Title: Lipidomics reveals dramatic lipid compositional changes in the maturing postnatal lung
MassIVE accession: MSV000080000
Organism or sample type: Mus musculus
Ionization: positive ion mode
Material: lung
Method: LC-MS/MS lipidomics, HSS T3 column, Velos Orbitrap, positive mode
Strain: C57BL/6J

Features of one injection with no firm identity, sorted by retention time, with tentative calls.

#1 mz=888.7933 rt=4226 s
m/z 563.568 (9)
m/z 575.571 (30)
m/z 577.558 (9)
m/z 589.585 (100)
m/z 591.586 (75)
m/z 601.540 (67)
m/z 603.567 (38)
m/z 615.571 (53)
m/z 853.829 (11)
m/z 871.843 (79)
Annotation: Tentative composition C56H106NO6+.

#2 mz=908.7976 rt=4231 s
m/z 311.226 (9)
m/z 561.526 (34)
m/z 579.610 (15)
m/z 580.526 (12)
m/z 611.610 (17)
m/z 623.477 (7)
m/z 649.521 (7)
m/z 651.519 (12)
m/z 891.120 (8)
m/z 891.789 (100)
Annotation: Tentative composition C59H106NO5+.

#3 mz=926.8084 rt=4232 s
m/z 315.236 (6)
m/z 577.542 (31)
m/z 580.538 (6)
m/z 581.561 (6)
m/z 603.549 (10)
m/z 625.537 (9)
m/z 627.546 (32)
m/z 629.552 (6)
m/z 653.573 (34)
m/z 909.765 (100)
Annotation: Ion formula C59H108NO6+; adduct and structure open. A better scan would help confirm this. Some main peaks are unassigned, so the spectrum may be mixed.

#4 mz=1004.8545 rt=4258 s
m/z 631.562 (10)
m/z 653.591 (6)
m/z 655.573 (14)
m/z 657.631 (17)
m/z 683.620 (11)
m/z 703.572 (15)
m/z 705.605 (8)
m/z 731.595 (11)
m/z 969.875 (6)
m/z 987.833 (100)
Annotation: Tentative composition C65H114NO6+.
Peak assignments: 987.833 C65H111O6+ loss of NH3 | 731.595 C49H79O4+ | 703.572 C43H77NO6+• | 683.620 C45H81NO3+• | 657.631 C48H81+ | 631.562 C41H75O4+

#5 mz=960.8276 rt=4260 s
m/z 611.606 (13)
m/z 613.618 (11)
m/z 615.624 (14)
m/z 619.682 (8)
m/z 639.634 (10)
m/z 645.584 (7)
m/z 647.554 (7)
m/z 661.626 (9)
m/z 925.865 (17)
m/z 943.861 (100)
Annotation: Tentative composition C63H110NO5+. Another ion of the same compound would help confirm this. Some main peaks are unassigned, so the spectrum may be mixed.

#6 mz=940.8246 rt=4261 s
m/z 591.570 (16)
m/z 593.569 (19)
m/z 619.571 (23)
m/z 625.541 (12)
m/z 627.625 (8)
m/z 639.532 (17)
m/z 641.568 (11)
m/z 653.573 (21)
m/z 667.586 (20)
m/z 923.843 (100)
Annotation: Tentative composition C60H110NO6+.

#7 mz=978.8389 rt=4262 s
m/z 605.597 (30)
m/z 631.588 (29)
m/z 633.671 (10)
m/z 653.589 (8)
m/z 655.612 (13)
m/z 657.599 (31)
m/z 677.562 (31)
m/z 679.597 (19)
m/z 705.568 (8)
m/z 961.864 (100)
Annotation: Tentative composition C63H112NO6+.

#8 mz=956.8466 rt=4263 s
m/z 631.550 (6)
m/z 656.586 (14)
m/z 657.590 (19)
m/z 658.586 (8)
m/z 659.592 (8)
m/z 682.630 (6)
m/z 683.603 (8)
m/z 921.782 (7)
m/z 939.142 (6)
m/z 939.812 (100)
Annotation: Tentative composition C61H112NO6+. What was isolated is the M+2 isotope of that ion.

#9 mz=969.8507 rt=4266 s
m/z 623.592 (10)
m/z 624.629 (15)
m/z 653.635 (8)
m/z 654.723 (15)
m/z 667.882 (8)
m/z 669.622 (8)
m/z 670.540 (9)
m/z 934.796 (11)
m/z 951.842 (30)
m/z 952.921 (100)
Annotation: Tentative composition C61H113N2O6+. Another ion of the same compound would help confirm this. Some main peaks are unassigned, so the spectrum may be mixed.

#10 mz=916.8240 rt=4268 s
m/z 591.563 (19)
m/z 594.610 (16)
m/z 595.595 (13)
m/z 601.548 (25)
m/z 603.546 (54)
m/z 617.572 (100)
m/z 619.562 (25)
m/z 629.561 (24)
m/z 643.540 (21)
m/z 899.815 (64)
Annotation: Tentative composition C58H110NO6+. A better scan would help confirm this.

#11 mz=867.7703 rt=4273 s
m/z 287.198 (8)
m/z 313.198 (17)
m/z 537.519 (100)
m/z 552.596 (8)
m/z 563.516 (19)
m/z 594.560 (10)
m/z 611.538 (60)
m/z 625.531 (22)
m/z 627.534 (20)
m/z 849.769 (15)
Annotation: Tentative composition C57H103O5+. Class: Glycerolipids.
Peak assignments: 611.538 C41H71O3+ | 563.516 C40H67O+ | 537.519 C35H69O3+ | 313.198 C17H29O5+ | 287.198 C19H27O2+

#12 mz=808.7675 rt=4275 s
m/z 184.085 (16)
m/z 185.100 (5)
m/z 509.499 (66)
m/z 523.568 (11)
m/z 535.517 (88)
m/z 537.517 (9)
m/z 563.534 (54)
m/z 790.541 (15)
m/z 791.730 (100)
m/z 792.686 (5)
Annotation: Likely formula C51H98O5 ([M+NH4]+, ion C51H102NO5+).

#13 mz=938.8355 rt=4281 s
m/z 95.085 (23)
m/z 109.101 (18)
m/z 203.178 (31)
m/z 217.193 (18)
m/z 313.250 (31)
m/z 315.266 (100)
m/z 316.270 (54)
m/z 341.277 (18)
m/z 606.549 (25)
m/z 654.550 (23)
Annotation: Small ions: 109.101 C8H13+, 95.085 C7H11+.

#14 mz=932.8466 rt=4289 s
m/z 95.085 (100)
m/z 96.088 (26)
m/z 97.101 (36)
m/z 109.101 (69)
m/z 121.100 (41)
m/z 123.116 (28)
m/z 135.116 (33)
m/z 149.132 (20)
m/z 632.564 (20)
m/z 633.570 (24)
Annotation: Small ions: 149.132 C11H17+, 135.116 C10H15+, 123.116 C9H15+, 121.100 C9H13+, 109.101 C8H13+, 97.101 C7H13+, 95.085 C7H11+.

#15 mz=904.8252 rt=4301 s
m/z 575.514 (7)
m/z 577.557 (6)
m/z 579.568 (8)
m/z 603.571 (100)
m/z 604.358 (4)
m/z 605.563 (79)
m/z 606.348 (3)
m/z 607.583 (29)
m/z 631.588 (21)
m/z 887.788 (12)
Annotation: Ion formula C57H110NO6+; adduct and structure open. A better scan would help confirm this.

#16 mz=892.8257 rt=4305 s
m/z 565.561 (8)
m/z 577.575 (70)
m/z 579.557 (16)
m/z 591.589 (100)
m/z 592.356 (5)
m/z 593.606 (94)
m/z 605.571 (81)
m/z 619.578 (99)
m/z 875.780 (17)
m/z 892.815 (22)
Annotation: Tentative composition C56H110NO6+.

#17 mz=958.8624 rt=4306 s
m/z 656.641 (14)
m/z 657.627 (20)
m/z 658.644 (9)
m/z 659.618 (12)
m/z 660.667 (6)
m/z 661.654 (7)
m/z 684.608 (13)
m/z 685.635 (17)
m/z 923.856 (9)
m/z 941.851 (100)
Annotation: Tentative composition C61H114NO6+. What was isolated is the M+2 isotope of that ion.

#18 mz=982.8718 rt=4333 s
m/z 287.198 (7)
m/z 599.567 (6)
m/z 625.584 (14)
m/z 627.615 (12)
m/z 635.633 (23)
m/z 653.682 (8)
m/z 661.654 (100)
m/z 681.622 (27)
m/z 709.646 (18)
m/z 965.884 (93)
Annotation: Tentative composition C63H116NO6+.

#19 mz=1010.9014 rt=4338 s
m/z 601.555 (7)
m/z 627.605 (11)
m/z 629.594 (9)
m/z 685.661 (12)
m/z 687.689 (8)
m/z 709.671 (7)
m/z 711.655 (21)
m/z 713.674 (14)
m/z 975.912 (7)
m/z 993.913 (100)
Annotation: Tentative composition C65H120NO6+.

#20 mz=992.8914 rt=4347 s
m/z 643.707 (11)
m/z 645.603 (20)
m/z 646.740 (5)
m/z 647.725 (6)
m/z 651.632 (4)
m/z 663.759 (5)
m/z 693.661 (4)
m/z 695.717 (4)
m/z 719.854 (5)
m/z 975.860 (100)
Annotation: Tentative composition C65H118NO5+. Another ion of the same compound would help confirm this.

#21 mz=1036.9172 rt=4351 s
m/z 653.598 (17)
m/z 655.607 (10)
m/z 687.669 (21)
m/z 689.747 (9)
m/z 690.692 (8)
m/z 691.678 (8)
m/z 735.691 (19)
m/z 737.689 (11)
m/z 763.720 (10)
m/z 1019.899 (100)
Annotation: Tentative composition C67H122NO6+.
Peak assignments: 1019.899 C67H119O6+ loss of NH3 | 689.747 C48H97O+

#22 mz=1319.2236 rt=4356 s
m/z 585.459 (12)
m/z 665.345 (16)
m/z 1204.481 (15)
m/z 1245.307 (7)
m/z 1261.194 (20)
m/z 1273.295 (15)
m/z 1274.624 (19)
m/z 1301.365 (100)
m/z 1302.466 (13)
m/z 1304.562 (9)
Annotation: Tentative composition C90H160NO4+. Another ion of the same compound would help confirm this. Some main peaks are unassigned, so the spectrum may be mixed.

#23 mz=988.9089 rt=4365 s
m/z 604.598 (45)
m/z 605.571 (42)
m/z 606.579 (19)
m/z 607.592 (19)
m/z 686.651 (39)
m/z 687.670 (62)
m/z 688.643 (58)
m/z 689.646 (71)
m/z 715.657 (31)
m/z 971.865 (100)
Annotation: Tentative composition C63H120NO6+. What was isolated is the M+2 isotope of that ion.

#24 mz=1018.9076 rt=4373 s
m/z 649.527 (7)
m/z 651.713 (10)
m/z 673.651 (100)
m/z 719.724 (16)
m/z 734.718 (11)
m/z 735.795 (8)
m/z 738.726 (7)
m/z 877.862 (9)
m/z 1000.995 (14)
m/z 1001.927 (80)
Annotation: Tentative composition C67H120NO5+.

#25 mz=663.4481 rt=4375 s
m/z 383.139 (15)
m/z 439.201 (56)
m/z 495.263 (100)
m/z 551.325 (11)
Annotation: Likely Tris(2,4-di-tert-butylphenyl)phosphate, CC(C)(C)c1ccc(OP(=O)(Oc2ccc(C(C)(C)C)cc2C(C)(C)C)Oc2ccc(C(C)(C)C)cc2C(C)(C)C)c(C(C)(C)C)c1 or a close isomer (C42H63O4P, [M+H]+). Class: Organic phosphoric acids and derivatives.
Ranked candidates for C42H63O4P [M+H]+: Tris(2,4-di-tert-butylphenyl)phosphate, CC(C)(C)c1ccc(OP(=O)(Oc2ccc(C(C)(C)C)cc2C(C)(C)C)Oc2ccc(C(C)(C)C)cc2C(C)(C)C)c(C(C)(C)C)c1 43% | tris(3,5-ditert-butylphenyl) phosphate, CC(C)(C)c1cc(OP(=O)(Oc2cc(C(C)(C)C)cc(C(C)(C)C)c2)Oc2cc(C(C)(C)C)cc(C(C)(C)C)c2)cc(C(C)(C)C)c1 3% | not listed 54%
Peak assignments: 551.325 C34H48O4P+ loss of C8H16 | 495.263 C30H40O4P+ loss of C12H24 | 439.201 C26H32O4P+ | 383.139 C22H24O4P+

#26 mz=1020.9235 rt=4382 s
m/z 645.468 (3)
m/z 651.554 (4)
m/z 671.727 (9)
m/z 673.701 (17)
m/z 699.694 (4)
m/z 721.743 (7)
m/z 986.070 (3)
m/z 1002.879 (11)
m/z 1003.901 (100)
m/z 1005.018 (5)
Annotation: Tentative composition C67H122NO5+.
Peak assignments: 1003.901 C67H119O5+ loss of NH3

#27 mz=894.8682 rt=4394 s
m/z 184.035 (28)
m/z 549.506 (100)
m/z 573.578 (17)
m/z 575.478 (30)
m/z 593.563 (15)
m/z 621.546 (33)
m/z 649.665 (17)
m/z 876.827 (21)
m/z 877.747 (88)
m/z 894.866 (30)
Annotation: Tentative composition C57H114NO5+. What was isolated is the M+2 isotope of that ion.

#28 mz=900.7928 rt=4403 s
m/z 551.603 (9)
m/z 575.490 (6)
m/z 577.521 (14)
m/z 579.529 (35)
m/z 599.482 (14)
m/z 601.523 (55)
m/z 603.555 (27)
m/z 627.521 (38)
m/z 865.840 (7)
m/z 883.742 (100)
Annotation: Ion formula C55H107NNaO6+; adduct and structure open. Another ion of the same compound would help confirm this.

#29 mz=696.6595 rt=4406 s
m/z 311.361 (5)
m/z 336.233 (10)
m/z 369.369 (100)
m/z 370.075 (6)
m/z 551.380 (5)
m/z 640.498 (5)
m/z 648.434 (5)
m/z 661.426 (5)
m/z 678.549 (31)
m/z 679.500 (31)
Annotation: Tentative composition C47H86NO2+. Some main peaks are unassigned, so the spectrum may be mixed.

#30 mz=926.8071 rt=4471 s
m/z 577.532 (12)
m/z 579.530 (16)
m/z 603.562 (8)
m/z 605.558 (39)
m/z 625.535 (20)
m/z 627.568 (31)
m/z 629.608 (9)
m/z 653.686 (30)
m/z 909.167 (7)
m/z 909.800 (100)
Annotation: Tentative composition C59H108NO6+.

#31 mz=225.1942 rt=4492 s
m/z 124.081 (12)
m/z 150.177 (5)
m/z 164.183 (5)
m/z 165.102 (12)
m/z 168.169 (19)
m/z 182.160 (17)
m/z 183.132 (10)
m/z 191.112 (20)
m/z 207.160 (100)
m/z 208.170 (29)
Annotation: Likely formula C13H24N2O ([M+H]+, ion C13H25N2O+).

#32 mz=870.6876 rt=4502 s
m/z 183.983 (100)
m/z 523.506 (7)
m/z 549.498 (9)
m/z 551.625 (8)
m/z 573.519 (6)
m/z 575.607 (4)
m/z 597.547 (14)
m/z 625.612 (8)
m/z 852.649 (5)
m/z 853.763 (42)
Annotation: Tentative composition C50H97NO8P+. Some main peaks are unassigned, so the spectrum may be mixed.

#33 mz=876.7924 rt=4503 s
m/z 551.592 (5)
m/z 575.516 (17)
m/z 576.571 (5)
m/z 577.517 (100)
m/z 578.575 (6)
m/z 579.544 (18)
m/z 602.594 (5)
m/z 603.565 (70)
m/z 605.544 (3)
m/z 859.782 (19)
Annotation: Ion formula C55H106NO6+; adduct and structure open. A better scan would help confirm this.

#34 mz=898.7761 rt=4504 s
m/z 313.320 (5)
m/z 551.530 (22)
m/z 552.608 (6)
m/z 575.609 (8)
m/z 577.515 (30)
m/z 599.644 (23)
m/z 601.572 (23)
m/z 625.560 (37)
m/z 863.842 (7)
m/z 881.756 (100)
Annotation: Ion formula C55H105NNaO6+; adduct and structure open. Another ion of the same compound would help confirm this.
